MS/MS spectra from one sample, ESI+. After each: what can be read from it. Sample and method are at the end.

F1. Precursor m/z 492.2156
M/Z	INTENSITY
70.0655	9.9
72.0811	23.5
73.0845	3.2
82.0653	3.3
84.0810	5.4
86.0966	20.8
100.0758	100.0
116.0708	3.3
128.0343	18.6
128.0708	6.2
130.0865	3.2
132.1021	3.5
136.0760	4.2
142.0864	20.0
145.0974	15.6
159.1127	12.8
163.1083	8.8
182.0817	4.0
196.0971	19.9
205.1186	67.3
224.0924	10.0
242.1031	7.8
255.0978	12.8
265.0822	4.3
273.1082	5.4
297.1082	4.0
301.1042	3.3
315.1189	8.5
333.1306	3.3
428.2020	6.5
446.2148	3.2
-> Low-mass fragments fit 163.1083 C6H15N2O3+, 145.0974 C6H13N2O2+, 142.0864 C7H12NO2+, 128.0708 C6H10NO2+, 128.0343 C5H6NO3+, 100.0758 C5H10NO+, 86.0966 C5H12N+, 84.0810 C5H10N+, 72.0811 C4H10N+, 70.0655 C4H8N+. Possible markers: 86.0966 (leucine or isoleucine immonium). Retention time: 6.1 min.

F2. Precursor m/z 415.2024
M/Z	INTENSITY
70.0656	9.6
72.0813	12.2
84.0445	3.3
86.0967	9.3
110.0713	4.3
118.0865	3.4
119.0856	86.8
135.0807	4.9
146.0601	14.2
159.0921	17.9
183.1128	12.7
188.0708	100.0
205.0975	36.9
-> Ranked ion formulas (unconfirmed): C26H27N2O3+, score 0.60. The first would be C26H26N2O3 as [M+H]+. If C26H27N2O3+: fragments: 205.0975 C11H13N2O2+, 188.0708 C11H10NO2+, 183.1128 C9H15N2O2+, 159.0921 C10H11N2+, 146.0601 C9H8NO+, 135.0807 C9H11O+, 119.0856 C9H11+, 86.0967 C5H12N+, 72.0813 C4H10N+, 70.0656 C4H8N+. Retention time: 7.0 min.

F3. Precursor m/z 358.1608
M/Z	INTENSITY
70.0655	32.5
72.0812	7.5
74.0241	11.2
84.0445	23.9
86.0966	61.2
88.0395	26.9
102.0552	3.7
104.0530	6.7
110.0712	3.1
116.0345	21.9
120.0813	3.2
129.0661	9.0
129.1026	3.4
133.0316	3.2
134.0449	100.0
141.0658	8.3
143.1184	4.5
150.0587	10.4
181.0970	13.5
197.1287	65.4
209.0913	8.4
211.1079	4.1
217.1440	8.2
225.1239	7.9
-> C15H24N3O7+; most likely C15H23N3O7 as [M+H]+. No structure assigned. Retention time: 4.3 min.
Assigned peaks: 70.0655 = C4H8N+; 72.0812 = C4H10N+; 74.0241 = C2H4NO2+; 84.0445 = C4H6NO+; 86.0966 = C5H12N+; 88.0395 = C3H6NO2+; 116.0345 = C4H6NO3+; 129.0661 = C5H9N2O2+; 134.0449 = C4H8NO4+; 141.0658 = C6H9N2O2+; 143.1184 = C7H15N2O+; 181.0970 = C9H13N2O2+; 197.1287 = C10H17N2O2+; 211.1079 = C10H15N2O3+; 217.1440 = C11H21O4+; 225.1239 = C11H17N2O3+
Chance of each structure: CC(C)CC(NC(=O)C1CCC(=O)N1)C(=O)NC(CC(=O)O)C(=O)O as [M+H]+ (in silico), p=16%; Glu-Leu-Asp, CC(C)CC(NC(=O)C(N)CCC(=O)O)C(=O)NC(CC(=O)O)C(=O)O as [M+H-H2O]+, p=4%; not listed, p=80%

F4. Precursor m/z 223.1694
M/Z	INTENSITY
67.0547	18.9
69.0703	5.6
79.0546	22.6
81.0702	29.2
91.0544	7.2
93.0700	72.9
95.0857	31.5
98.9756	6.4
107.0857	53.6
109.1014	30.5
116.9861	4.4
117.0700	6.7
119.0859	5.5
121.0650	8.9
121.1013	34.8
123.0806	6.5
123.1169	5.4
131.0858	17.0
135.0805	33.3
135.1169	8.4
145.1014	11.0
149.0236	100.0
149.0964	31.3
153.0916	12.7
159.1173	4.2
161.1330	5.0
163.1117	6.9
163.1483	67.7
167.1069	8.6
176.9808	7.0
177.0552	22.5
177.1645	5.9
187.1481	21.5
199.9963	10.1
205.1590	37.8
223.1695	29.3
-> The ion is C14H23O2+. Retention time: 10.7 min.
Assigned peaks: 67.0547 = C5H7+; 69.0703 = C5H9+; 79.0546 = C6H7+; 81.0702 = C6H9+; 91.0544 = C7H7+; 93.0700 = C7H9+; 95.0857 = C7H11+; 107.0857 = C8H11+; 109.1014 = C8H13+; 117.0700 = C9H9+; 119.0859 = C9H11+; 121.0650 = C8H9O+; 121.1013 = C9H13+; 123.0806 = C8H11O+; 123.1169 = C9H15+; 135.0805 = C9H11O+ (loss of C5H12O); 135.1169 = C10H15+ (loss of C4H8O2); 145.1014 = C11H13+ (loss of C3H10O2); 149.0964 = C10H13O+ (loss of C4H10O); 153.0916 = C9H13O2+ (loss of C5H10); 159.1173 = C12H15+ (loss of C2H8O2); 161.1330 = C12H17+ (loss of C2H6O2); 163.1117 = C11H15O+ (loss of C3H8O); 163.1483 = C12H19+ (loss of C2H4O2); 167.1069 = C10H15O2+ (loss of C4H8); 177.1645 = C13H21+ (loss of CH2O2); 187.1481 = C14H19+ (loss of 2 H2O); 205.1590 = C14H21O+ (loss of H2O); 223.1695 = C14H23O2+ (precursor)

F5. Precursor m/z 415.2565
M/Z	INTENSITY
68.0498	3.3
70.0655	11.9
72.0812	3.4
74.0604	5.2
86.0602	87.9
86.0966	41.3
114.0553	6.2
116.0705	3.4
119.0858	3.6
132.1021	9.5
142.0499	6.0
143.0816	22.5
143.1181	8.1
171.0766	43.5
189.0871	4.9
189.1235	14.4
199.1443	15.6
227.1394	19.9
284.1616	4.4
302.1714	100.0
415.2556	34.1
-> C19H35N4O6+; most likely C19H34N4O6 as [M+H]+. No structure assigned. A better scan would help confirm this. Retention time: 5.0 min.
Assigned peaks: 70.0655 = C4H8N+; 74.0604 = C3H8NO+; 86.0602 = C4H8NO+; 86.0966 = C5H12N+; 114.0553 = C5H8NO2+; 132.1021 = C6H14NO2+; 142.0499 = C6H8NO3+; 143.0816 = C6H11N2O2+; 143.1181 = C7H15N2O+; 171.0766 = C7H11N2O3+; 189.0871 = C7H13N2O4+; 189.1235 = C8H17N2O3+; 199.1443 = C10H19N2O2+; 227.1394 = C11H19N2O3+; 284.1616 = C13H22N3O4+; 302.1714 = C13H24N3O5+; 415.2556 = C19H35N4O6+ (precursor)

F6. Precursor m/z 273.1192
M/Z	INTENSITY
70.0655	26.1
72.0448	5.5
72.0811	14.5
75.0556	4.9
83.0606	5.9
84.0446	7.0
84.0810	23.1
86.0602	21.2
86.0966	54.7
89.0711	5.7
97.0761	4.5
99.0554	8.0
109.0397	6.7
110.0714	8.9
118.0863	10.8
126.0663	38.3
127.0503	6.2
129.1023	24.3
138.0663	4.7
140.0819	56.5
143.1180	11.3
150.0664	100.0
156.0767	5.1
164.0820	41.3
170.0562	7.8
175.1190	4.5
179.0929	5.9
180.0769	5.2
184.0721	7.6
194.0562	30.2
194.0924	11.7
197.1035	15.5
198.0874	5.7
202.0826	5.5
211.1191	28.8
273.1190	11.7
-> Ranked ion formulas (unconfirmed): C10H17N4O5+, score 0.65. The first would be C10H16N4O5 as [M+H]+. If C10H17N4O5+: peaks explained: 211.1191 C9H15N4O2+, 202.0826 C7H12N3O4+, 198.0874 C8H12N3O3+, 197.1035 C8H13N4O2+, 194.0924 C9H12N3O2+, 194.0562 C8H8N3O3+, 184.0721 C7H10N3O3+, 180.0769 C8H10N3O2+, 179.0929 C8H11N4O+, 175.1190 C6H15N4O2+, 170.0562 C6H8N3O3+, 164.0820 C8H10N3O+, 156.0767 C6H10N3O2+, 150.0664 C7H8N3O+, 143.1180 C7H15N2O+, 140.0819 C6H10N3O+, 138.0663 C6H8N3O+, 129.1023 C6H13N2O+, 127.0503 C5H7N2O2+, 126.0663 C5H8N3O+, 118.0863 C5H12NO2+, 110.0714 C5H8N3+, 109.0397 C5H5N2O+, 99.0554 C4H7N2O+, 97.0761 C5H9N2+, 89.0711 C3H9N2O+, 86.0966 C5H12N+, 86.0602 C4H8NO+, 84.0810 C5H10N+, 84.0446 C4H6NO+, 83.0606 C4H7N2+, 75.0556 C2H7N2O+, 72.0811 C4H10N+, 72.0448 C3H6NO+, 70.0655 C4H8N+. Retention time: 1.1 min.

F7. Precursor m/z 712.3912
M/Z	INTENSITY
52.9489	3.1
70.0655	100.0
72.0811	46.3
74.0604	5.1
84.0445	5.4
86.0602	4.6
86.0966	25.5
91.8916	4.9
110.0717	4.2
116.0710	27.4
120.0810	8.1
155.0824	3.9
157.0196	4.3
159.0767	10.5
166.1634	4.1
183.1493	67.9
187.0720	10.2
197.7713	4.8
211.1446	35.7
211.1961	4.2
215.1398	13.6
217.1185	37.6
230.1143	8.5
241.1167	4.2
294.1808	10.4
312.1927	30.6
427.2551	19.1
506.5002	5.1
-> Low-mass fragments fit 159.0767 C6H11N2O3+, 120.0810 C8H10N+, 116.0710 C5H10NO2+, 86.0966 C5H12N+, 84.0445 C4H6NO+, 74.0604 C3H8NO+, 72.0811 C4H10N+, 70.0655 C4H8N+. Possible markers: 86.0966 (leucine or isoleucine immonium), 70.0655 (proline immonium). Retention time: 5.6 min.

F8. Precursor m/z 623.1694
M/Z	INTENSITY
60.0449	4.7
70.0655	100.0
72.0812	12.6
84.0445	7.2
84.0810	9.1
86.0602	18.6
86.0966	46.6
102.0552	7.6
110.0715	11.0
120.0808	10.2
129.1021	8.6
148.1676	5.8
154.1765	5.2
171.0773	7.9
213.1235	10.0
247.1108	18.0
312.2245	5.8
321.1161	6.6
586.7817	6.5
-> Low-mass fragments fit 120.0808 C8H10N+, 110.0715 C5H8N3+, 102.0552 C4H8NO2+, 86.0966 C5H12N+, 86.0602 C4H8NO+, 84.0810 C5H10N+, 84.0445 C4H6NO+, 72.0812 C4H10N+, 70.0655 C4H8N+. Possible markers: 86.0966 (leucine or isoleucine immonium), 70.0655 (proline immonium). Retention time: 5.4 min.

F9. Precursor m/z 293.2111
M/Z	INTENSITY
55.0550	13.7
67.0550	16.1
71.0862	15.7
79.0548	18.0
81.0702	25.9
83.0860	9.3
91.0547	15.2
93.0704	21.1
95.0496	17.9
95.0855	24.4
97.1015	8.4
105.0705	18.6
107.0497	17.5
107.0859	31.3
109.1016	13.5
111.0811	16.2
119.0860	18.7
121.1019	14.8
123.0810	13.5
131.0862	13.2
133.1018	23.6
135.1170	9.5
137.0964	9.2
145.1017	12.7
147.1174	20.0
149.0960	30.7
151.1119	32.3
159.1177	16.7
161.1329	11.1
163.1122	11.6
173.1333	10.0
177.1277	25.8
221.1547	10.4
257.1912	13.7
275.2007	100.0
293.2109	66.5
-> A weak lead: FA 18:4;O, C18H28O3, [M+H]+. Retention time: 10.4 min.
Assigned peaks: 55.0550 = C4H7+; 67.0550 = C5H7+; 71.0862 = C5H11+; 79.0548 = C6H7+; 81.0702 = C6H9+; 83.0860 = C6H11+; 91.0547 = C7H7+; 93.0704 = C7H9+; 95.0496 = C6H7O+; 95.0855 = C7H11+; 97.1015 = C7H13+; 105.0705 = C8H9+; 107.0497 = C7H7O+; 107.0859 = C8H11+; 109.1016 = C8H13+; 111.0811 = C7H11O+; 119.0860 = C9H11+; 121.1019 = C9H13+; 123.0810 = C8H11O+; 131.0862 = C10H11+; 133.1018 = C10H13+; 135.1170 = C10H15+; 137.0964 = C9H13O+; 145.1017 = C11H13+; 147.1174 = C11H15+; 149.0960 = C10H13O+; 151.1119 = C10H15O+; 159.1177 = C12H15+; 161.1329 = C12H17+; 163.1122 = C11H15O+; 173.1333 = C13H17+; 177.1277 = C12H17O+; 221.1547 = C14H21O2+ (loss of C4H8O); 257.1912 = C18H25O+ (loss of 2 H2O); 275.2007 = C18H27O2+ (loss of H2O); 293.2109 = C18H29O3+ (precursor)

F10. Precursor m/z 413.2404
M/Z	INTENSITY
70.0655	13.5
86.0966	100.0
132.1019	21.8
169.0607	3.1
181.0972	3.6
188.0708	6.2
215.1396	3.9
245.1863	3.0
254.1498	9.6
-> C19H33N4O6+; most likely C19H32N4O6 as [M+H]+. No structure assigned. Retention time: 6.6 min.
Assigned peaks: 70.0655 = C4H8N+; 86.0966 = C5H12N+; 132.1019 = C6H14NO2+; 188.0708 = C11H10NO2+; 254.1498 = C12H20N3O3+

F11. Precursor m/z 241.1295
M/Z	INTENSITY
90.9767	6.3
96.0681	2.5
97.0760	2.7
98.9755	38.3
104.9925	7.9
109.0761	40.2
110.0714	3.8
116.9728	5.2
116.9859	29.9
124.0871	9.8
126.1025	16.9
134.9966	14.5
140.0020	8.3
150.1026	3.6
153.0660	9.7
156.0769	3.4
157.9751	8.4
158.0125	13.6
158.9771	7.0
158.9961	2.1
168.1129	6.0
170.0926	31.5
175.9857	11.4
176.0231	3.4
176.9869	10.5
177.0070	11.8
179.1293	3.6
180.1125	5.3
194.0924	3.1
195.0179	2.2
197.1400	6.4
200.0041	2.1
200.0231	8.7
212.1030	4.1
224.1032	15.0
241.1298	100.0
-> [M+H]+ of C10H16N4O3: Anserine, Cn1cncc1CC(NC(=O)CCN)C(=O)O, or an isomer much like it. Retention time: 14.4 min.

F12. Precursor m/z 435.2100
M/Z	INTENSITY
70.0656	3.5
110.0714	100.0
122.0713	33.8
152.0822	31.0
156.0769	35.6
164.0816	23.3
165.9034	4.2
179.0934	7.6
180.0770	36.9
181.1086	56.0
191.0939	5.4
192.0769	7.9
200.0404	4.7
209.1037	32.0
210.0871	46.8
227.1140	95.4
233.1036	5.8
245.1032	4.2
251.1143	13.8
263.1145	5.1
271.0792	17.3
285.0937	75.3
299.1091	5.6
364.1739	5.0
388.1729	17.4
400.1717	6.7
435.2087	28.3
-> Ion formula probably C18H27N8O5+. Retention time: 1.0 min.
Assigned peaks: 110.0714 = C5H8N3+; 122.0713 = C6H8N3+; 152.0822 = C7H10N3O+; 156.0769 = C6H10N3O2+; 164.0816 = C8H10N3O+; 179.0934 = C8H11N4O+; 180.0770 = C8H10N3O2+; 181.1086 = C8H13N4O+; 192.0769 = C9H10N3O2+; 209.1037 = C9H13N4O2+; 210.0871 = C9H12N3O3+; 227.1140 = C9H15N4O3+; 233.1036 = C11H13N4O2+; 245.1032 = C12H13N4O2+; 251.1143 = C11H15N4O3+; 263.1145 = C12H15N4O3+; 271.0792 = C8H11N6O5+; 285.0937 = C9H13N6O5+; 299.1091 = C10H15N6O5+; 364.1739 = C15H22N7O4+ (loss of C3H5NO); 388.1729 = C17H22N7O4+ (loss of CH5NO); 400.1717 = C18H22N7O4+ (loss of H2O + NH3); 435.2087 = C18H27N8O5+ (precursor)

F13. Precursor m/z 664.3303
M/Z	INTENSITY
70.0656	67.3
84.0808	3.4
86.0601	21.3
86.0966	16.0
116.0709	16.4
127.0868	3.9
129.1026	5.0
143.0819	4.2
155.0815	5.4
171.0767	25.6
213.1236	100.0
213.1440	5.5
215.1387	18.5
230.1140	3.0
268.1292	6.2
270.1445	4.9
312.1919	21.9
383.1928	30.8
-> Low-mass fragments fit 171.0767 C7H11N2O3+, 155.0815 C7H11N2O2+, 129.1026 C6H13N2O+, 116.0709 C5H10NO2+, 86.0966 C5H12N+, 86.0601 C4H8NO+, 70.0656 C4H8N+. Possible markers: 86.0966 (leucine or isoleucine immonium), 70.0656 (proline immonium). Ranked ion formulas (unconfirmed): C29H50N3O14+, score 0.19. Retention time: 5.6 min.

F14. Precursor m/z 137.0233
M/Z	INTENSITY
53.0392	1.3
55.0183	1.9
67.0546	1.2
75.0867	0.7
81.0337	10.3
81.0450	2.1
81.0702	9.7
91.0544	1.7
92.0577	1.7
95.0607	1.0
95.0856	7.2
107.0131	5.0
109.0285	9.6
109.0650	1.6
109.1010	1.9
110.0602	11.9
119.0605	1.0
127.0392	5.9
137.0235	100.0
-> The ion is C7H5O3+. Retention time: 3.7 min.

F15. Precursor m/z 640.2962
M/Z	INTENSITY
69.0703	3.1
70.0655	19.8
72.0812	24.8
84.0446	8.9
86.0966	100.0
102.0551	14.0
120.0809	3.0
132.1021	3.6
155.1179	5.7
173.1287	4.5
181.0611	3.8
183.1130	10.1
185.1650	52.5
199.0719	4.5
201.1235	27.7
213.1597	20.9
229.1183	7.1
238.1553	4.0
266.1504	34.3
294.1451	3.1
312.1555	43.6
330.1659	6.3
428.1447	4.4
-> C25H47N5O12P+; most likely C25H46N5O12P as [M+H]+. No structure assigned. Retention time: 5.4 min.
Assigned peaks: 70.0655 = C4H8N+; 72.0812 = C4H10N+; 84.0446 = C4H6NO+; 86.0966 = C5H12N+; 102.0551 = C4H8NO2+; 155.1179 = C8H15N2O+; 173.1287 = C8H17N2O2+; 183.1130 = C9H15N2O2+; 185.1650 = C10H21N2O+; 199.0719 = C8H11N2O4+; 201.1235 = C9H17N2O3+; 213.1597 = C11H21N2O2+; 229.1183 = C10H17N2O4+; 266.1504 = C13H20N3O3+; 312.1555 = C14H22N3O5+; 330.1659 = C14H24N3O6+

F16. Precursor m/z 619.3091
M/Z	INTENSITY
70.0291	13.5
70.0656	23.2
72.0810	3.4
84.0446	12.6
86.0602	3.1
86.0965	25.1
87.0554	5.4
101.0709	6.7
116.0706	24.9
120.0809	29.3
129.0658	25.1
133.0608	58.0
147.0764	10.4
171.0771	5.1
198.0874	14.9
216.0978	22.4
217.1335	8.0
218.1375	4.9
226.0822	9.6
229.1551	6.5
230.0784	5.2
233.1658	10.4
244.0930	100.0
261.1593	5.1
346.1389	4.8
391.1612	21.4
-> Low-mass fragments fit 147.0764 C5H11N2O3+, 129.0658 C5H9N2O2+, 120.0809 C8H10N+, 116.0706 C5H10NO2+, 101.0709 C4H9N2O+, 87.0554 C3H7N2O+, 86.0965 C5H12N+, 84.0446 C4H6NO+, 70.0656 C4H8N+, 70.0291 C3H4NO+. Possible markers: 120.0809 (phenylalanine immonium), 86.0965 (leucine or isoleucine immonium), 70.0656 (proline immonium). Retention time: 6.3 min.

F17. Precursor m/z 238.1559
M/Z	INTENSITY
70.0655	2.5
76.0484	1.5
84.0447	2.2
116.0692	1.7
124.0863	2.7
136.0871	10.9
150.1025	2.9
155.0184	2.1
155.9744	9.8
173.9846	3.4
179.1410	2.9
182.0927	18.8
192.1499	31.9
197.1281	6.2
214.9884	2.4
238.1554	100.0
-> C12H20N3O2+; most likely C12H19N3O2 as [M+H]+. No structure assigned. Retention time: 5.8 min.
Assigned peaks: 70.0655 = C4H8N+; 84.0447 = C4H6NO+; 124.0863 = C6H10N3+; 136.0871 = C7H10N3+; 150.1025 = C8H12N3+ (loss of C4H8O2); 182.0927 = C8H12N3O2+ (loss of C4H8); 192.1499 = C11H18N3+ (loss of CH2O2); 197.1281 = C10H17N2O2+ (loss of C2H3N); 238.1554 = C12H20N3O2+ (precursor)
Chance of each structure for C12H19N3O2 [M+H]+: Cc1cc(C)nc(N(CC(=O)O)CC(C)C)n1, p=17%; Cc1ncc(N(CC(=O)O)CC(C)C)nc1C, p=3%; not listed, p=80%

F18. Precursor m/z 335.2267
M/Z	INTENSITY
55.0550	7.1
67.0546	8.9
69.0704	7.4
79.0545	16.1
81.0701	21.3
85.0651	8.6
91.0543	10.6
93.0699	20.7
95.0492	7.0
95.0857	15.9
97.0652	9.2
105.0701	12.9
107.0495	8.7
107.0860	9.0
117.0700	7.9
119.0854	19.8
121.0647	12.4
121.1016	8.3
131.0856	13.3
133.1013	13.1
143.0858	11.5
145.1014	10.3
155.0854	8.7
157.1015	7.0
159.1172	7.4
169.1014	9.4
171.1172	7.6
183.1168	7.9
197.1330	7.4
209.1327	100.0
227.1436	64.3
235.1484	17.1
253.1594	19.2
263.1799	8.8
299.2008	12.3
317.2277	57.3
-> Low-mass fragments fit 171.1172 C13H15+, 159.1172 C12H15+, 157.1015 C12H13+, 145.1014 C11H13+, 143.0858 C11H11+, 133.1013 C10H13+, 131.0856 C10H11+, 121.1016 C9H13+, 119.0854 C9H11+, 117.0700 C9H9+, 107.0860 C8H11+, 107.0495 C7H7O+, 105.0701 C8H9+, 97.0652 C6H9O+, 95.0857 C7H11+, 95.0492 C6H7O+, 93.0699 C7H9+, 91.0543 C7H7+, 85.0651 C5H9O+, 81.0701 C6H9+, 79.0545 C6H7+, 69.0704 C5H9+, 67.0546 C5H7+, 55.0550 C4H7+. Retention time: 9.6 min.

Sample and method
Source: Bacteroides thetaiotaomicron
MS platform: Q Exactive
Method: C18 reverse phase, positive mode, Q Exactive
Extract: C18 SPE, methanol-water (1:1)
Treatment: Beef extract
Time: 72 h
Strain: VPI-5482
Medium: PSB
Title: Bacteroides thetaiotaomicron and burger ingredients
